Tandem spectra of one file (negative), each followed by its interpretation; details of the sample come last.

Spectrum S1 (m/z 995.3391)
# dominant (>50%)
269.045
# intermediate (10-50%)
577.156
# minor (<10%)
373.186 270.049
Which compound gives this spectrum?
Best ion formula, uncertain: C46H59O24-. Collision energy 27.5.
Annotated peaks: 269.045 C15H9O5- | 373.186 C18H29O8- | 577.156 C27H29O14-

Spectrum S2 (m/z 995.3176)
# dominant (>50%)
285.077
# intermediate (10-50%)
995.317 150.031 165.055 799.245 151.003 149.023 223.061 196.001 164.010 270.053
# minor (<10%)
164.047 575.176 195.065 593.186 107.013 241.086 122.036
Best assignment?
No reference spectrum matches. No formula scored well. By mass alone: 150.031 C6H4N3O2-, 122.036 C5H4N3O-. Collision energy 27.5.

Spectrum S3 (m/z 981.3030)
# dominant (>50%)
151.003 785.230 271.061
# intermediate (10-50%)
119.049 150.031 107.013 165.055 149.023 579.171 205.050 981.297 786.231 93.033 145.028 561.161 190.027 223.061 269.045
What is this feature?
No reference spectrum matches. No formula scored well. By mass alone: 150.031 C6H4N3O2-. Collision energy 27.5.

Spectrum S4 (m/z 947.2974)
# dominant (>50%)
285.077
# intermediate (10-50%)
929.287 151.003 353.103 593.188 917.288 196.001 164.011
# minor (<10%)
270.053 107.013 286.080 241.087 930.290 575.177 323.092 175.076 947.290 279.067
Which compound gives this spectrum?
Best ion formula, uncertain: C48H51O20-. Collision energy 27.5.
Annotated peaks: 241.087 C15H13O3- | 279.067 C17H11O4- | 285.077 C16H13O5- | 323.092 C19H15O5- | 353.103 C20H17O6- | 575.177 C28H31O13- | 593.188 C28H33O14- | 917.288 C47H49O19- | 929.287 C48H49O19- | 947.290 C48H51O20- precursor

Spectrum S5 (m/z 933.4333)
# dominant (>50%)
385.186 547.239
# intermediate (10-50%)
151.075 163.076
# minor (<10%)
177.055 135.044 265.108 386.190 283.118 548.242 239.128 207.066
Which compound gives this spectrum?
Best ion formula, uncertain: C44H69O21-. Collision energy 27.5.
Annotated peaks: 207.066 C11H11O4- | 239.128 C13H19O4- | 265.108 C14H17O5- | 283.118 C14H19O6- | 385.186 C19H29O8- | 547.239 C25H39O13-

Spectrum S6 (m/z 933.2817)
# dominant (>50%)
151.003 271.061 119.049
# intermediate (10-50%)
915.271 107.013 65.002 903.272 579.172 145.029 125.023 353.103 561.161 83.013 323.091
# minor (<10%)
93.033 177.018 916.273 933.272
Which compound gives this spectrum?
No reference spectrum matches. No formula scored well. Precursor loses H2O to 915.271, CH2O to 903.272. Collision energy 27.5.

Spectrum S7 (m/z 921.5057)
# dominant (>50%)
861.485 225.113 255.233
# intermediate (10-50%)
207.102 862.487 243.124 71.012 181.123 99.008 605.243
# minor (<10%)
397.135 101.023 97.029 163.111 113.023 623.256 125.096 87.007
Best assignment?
Best ion formula, uncertain: C45H77O19-. Collision energy 27.5.
Annotated peaks: 181.123 C11H17O2- | 207.102 C12H15O3- | 225.113 C12H17O4- | 243.124 C12H19O5- | 255.233 C16H31O2- | 397.135 C15H25O12- | 623.256 C27H43O16- | 861.485 C43H73O17-

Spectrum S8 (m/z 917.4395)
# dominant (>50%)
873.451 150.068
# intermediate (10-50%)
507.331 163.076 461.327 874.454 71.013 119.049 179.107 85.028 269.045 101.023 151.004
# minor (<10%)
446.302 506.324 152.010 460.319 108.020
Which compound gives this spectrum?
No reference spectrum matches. No formula scored well. Precursor loses CO2 to 873.451. By mass alone: 108.020 C4H2N3O-. Collision energy 27.5.

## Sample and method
Source given for the study: Citrus trifoliata
Instrument: Q Exactive
Study: Reference metabolome of Citrus trifoliata, several tissues, redundant spectra removed
